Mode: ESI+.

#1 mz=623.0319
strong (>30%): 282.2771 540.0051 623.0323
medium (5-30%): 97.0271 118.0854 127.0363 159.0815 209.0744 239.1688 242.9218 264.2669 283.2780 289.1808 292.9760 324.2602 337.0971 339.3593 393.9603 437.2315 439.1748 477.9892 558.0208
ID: By mass alone: 118.0854 C5H12NO2+. Formula: undetermined. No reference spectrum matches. RT = 5.7 min

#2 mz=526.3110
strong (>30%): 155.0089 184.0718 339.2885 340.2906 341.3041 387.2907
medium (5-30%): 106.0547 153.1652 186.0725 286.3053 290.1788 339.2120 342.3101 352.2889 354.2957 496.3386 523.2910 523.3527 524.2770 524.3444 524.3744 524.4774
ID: Assigned ions: 341.3041 C21H41O3+, 339.2885 C21H39O3+, 184.0718 C5H15NO4P+, 155.0089 C3H8O5P+. A weak lead: LPS 18:0, C24H48NO9P, [M+H]+. RT = 6.6 min

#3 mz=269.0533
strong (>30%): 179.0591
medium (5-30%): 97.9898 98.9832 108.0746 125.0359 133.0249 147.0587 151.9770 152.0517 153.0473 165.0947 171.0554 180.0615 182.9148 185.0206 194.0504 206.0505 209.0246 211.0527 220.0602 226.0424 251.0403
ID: Peaks explained: 179.0591 C12H7N2+, 171.0554 C10H7N2O+. [M+H]+ of C14H8N2O4; a weak lead is Phenazine-1,6-dicarboxylic acid, O=C(O)c1cccc2nc3c(C(=O)O)cccc3nc12 or something close to it. RT = 4.4 min

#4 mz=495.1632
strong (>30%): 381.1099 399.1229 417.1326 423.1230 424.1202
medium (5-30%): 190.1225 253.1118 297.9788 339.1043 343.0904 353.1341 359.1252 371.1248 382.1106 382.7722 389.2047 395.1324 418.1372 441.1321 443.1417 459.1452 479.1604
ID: Neutral losses: 2 H2O to 459.1452, 3 H2O to 441.1321. Formula: undetermined. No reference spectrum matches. RT = 4.6 min

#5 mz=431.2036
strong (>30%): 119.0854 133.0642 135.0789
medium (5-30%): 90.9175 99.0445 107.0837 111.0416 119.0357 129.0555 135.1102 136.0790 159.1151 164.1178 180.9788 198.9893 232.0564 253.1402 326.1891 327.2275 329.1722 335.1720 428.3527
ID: Assigned ions: 135.0789 C9H11O+, 133.0642 C9H9O+, 119.0854 C9H11+. C24H31O7+; most likely C24H30O7 as [M+H]+. No structure assigned. (p = 0.84). RT = 5.9 min

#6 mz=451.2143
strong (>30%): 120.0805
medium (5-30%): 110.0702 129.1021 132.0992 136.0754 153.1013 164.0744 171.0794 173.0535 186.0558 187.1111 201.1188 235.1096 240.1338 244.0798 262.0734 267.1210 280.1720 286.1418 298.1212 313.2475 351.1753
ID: By mass alone: 120.0805 C8H10N+, 110.0702 C5H8N3+. Commonly read as 120.0805 (phenylalanine immonium), 110.0702 (histidine immonium), though other structures fit. Formula: undetermined. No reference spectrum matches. RT = 3.5 min

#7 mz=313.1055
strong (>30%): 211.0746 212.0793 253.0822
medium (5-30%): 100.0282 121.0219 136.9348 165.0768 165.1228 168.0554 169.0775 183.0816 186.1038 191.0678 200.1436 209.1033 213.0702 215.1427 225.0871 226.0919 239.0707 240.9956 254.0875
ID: Assigned ions: 239.0707 C15H11O3+, 213.0702 C17H9+, 211.0746 C14H11O2+. C18H17O5+; most likely C18H16O5 as [M+H]+. No structure assigned. Much of the strong signal is not assigned to this ion. RT = 4.4 min

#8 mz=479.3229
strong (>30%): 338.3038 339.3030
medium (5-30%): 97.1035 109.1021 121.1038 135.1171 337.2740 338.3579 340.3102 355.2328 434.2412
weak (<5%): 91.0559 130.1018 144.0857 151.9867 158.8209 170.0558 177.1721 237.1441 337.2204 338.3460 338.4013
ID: Neutral losses: C2H8NO4P to 338.3038. By mass alone: 135.1171 C10H15+. Formula: undetermined. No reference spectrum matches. RT = 6.2 min

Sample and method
Organism or sample type: Homo sapiens
Instrument: maXis
Dose: pH 8
Material: cystic fibrosis sputum
Treatment: culture in medium at set pH
Clinical group: cystic fibrosis
Study: WinCF pH Experiment Dec 2015
Accession: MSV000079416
